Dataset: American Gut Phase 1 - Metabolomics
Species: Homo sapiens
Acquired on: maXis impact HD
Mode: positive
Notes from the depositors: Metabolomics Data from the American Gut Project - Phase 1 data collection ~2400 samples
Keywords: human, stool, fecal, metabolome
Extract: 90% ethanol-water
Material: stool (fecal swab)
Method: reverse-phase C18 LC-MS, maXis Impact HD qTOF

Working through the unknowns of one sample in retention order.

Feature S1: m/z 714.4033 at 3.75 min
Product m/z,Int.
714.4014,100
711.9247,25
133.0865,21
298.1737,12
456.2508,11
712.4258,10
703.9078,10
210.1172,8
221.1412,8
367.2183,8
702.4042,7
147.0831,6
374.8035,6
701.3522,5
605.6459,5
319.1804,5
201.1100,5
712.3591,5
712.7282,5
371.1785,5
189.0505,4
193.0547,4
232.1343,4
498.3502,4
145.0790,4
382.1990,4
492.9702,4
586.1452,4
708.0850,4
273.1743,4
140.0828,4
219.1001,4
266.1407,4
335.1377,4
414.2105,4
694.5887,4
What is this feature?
Tentative composition C34H61NNaO13+. This ion alone may not settle the call.

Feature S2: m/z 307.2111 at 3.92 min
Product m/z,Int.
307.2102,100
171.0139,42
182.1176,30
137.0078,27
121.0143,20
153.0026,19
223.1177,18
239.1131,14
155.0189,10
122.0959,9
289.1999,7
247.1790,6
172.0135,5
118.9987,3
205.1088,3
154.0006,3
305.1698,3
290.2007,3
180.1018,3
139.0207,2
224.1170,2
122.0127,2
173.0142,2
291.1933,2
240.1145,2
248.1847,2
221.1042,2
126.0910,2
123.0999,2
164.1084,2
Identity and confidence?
Mass differences fit H2O to 289.1999. By mass alone: 122.0959 C8H12N+. Formula: undetermined. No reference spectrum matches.

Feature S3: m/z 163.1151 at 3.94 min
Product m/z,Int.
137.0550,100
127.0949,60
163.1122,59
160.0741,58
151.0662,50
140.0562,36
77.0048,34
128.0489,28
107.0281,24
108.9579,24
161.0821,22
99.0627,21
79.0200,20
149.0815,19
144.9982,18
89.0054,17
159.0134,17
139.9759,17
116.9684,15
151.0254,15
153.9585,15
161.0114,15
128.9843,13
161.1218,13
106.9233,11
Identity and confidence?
Mass differences fit 2 H2O to 127.0949. Formula: undetermined. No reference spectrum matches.

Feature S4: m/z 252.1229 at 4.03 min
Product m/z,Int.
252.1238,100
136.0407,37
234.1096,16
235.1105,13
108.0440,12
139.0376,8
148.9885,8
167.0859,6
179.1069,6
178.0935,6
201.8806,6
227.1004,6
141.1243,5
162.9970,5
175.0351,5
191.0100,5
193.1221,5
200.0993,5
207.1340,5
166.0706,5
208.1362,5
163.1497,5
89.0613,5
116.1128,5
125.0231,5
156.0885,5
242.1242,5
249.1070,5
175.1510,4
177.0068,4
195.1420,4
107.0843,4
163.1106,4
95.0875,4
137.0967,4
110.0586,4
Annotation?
Ion formula C13H18NO4+; adduct and structure open.

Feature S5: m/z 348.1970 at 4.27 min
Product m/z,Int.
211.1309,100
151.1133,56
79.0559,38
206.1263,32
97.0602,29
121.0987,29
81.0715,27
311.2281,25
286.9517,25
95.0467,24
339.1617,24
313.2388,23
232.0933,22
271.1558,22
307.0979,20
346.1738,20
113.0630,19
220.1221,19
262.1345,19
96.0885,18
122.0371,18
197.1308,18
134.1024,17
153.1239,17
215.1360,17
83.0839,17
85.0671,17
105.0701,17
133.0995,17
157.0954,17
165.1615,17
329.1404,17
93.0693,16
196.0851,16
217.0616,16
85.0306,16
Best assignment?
By mass alone: 105.0701 C8H9+, 93.0693 C7H9+. Formula: undetermined. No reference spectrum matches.

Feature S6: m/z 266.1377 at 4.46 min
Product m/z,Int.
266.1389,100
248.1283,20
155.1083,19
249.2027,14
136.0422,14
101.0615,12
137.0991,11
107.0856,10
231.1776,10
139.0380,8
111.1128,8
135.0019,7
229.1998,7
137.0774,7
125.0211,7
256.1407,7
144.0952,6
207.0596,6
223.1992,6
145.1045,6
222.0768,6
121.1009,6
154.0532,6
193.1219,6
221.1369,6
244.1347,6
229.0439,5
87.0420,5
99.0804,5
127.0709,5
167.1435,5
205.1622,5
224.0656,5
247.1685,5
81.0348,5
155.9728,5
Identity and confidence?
By mass alone: 167.1435 C11H19O+, 121.1009 C9H13+, 107.0856 C8H11+. Formula: undetermined. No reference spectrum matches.

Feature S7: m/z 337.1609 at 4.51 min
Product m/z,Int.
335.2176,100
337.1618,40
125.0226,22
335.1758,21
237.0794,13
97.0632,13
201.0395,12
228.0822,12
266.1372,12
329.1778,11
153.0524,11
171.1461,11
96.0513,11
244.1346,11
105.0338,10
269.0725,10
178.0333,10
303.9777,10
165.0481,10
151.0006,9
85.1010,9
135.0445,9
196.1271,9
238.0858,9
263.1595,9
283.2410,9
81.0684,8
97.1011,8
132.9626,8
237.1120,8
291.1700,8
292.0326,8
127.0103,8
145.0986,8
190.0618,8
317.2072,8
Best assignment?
By mass alone: 97.1011 C7H13+, 85.1010 C6H13+. Formula: undetermined. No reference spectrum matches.

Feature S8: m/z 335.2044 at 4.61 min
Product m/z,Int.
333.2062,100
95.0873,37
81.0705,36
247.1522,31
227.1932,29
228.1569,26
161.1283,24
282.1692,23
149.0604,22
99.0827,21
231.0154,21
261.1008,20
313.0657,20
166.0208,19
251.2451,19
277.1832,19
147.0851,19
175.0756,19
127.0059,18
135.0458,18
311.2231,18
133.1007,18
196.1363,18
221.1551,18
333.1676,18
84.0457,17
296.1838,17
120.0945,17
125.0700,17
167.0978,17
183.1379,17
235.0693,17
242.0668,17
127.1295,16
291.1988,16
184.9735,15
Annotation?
By mass alone: 133.1007 C10H13+, 81.0705 C6H9+. Formula: undetermined. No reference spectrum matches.

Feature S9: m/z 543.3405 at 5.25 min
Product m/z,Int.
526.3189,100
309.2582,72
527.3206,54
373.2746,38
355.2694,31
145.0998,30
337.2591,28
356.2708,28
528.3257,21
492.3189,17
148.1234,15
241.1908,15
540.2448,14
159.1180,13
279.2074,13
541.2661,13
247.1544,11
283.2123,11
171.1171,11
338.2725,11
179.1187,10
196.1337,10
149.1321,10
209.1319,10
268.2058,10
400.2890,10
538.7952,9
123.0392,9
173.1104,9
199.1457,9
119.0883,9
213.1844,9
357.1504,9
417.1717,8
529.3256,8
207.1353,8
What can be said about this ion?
Tentative composition C31H47N2O6+. This scan alone may not settle the call.
Peak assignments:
527.3206 C31H45NO6+•
492.3189 C27H44N2O6+•
373.2746 C24H37O3+
356.2708 C24H36O2+•
338.2725 C23H34N2+•
337.2591 C17H37O6+
309.2582 C23H33+
279.2074 C16H27N2O2+
268.2058 C19H26N+
247.1544 C12H23O5+
241.1908 C13H25N2O2+
213.1844 C13H25O2+
209.1319 C16H17+
196.1337 C11H18NO2+
171.1171 C13H15+
149.1321 C11H17+
148.1234 C11H16+•
123.0392 C2H7N2O4+

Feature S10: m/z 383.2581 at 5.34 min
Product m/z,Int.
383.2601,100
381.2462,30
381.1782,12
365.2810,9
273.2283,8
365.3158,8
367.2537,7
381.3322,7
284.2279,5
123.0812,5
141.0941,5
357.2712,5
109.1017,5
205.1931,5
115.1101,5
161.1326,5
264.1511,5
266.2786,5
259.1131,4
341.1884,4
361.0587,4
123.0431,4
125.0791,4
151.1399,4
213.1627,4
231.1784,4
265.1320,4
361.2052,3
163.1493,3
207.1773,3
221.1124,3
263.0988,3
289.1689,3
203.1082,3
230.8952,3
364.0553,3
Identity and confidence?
By mass alone: 161.1326 C12H17+, 123.0812 C8H11O+, 109.1017 C8H13+. Formula: undetermined. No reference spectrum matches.

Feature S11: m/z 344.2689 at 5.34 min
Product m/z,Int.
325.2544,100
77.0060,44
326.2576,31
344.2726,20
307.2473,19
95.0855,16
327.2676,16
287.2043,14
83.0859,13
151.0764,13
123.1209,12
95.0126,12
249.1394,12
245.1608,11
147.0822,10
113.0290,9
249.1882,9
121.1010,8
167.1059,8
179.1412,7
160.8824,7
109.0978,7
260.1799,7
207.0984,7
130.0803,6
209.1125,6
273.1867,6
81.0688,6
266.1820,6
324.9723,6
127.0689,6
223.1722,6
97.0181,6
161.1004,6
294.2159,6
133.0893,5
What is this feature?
By mass alone: 121.1010 C9H13+, 95.0855 C7H11+, 95.0126 C5H3O2+, 83.0859 C6H11+, 81.0688 C6H9+. Formula: undetermined. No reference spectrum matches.

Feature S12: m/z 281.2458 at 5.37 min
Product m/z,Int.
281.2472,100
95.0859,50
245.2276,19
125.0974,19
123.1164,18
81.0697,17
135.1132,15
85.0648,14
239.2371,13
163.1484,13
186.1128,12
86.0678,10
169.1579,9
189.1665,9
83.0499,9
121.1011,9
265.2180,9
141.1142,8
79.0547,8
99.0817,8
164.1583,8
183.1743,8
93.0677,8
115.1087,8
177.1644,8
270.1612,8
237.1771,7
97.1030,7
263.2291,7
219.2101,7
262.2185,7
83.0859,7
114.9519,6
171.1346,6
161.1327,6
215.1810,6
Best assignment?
Tentative composition C18H33O2+.

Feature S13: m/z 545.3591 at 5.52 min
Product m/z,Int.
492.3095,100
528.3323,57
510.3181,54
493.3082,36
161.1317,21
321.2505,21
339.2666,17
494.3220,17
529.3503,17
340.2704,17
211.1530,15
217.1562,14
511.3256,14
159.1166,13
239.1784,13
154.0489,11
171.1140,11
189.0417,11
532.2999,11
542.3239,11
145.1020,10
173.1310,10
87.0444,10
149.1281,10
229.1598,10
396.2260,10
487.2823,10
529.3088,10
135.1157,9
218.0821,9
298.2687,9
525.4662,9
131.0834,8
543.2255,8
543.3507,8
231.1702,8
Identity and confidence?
Ion C31H49N2O6+, likely [M+NH4]+ of C31H45NO6; structure open.
Ranked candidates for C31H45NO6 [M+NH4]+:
CC(CCC(=O)Nc1ccc(O)c(C(=O)O)c1)C1CCC2C3C(O)CC4CC(O)CCC4(C)C3CCC12C: 15%
other: 85%
Peak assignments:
528.3323 C31H46NO6+ loss of NH3
511.3256 C31H45NO5+•
510.3181 C31H44NO5+ loss of H2O + NH3
493.3082 C30H41N2O4+ loss of CH8O2
492.3095 C31H42NO4+ loss of 2 H2O + NH3
487.2823 C27H39N2O6+ loss of C4H10
339.2666 C24H35O+
239.1784 C18H23+
231.1702 C11H23N2O3+
218.0821 C12H12NO3+
189.0417 C10H7NO3+•
161.1317 C12H17+
159.1166 C12H15+
154.0489 C7H8NO3+
149.1281 C6H17N2O2+
135.1157 C10H15+
87.0444 C4H7O2+

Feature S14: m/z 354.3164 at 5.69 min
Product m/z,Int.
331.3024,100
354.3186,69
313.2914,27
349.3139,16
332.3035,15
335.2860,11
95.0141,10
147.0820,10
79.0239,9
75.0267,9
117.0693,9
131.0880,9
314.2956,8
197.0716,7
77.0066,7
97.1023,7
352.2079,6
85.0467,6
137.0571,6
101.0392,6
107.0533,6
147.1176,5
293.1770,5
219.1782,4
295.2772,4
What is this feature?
By mass alone: 117.0693 C9H9+, 101.0392 C8H5+. Formula: undetermined. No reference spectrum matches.

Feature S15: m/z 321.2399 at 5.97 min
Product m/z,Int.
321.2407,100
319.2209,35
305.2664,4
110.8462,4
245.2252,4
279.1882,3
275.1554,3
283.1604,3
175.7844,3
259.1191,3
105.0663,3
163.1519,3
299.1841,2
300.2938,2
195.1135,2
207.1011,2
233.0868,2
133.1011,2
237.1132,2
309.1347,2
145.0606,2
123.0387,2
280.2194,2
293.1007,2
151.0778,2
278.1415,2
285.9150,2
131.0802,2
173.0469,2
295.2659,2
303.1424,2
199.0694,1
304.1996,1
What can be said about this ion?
Tentative composition C18H34NaO3+. This scan alone may not settle the call.

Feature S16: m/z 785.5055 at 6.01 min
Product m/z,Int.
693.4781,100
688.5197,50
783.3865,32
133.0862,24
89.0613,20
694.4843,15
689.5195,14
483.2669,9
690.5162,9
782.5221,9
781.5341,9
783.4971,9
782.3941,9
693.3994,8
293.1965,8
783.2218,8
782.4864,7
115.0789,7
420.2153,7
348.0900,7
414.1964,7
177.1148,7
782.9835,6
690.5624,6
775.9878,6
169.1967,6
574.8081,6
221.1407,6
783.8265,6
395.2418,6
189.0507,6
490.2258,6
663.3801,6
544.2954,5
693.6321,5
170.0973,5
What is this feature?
Tentative composition C42H73O13+.
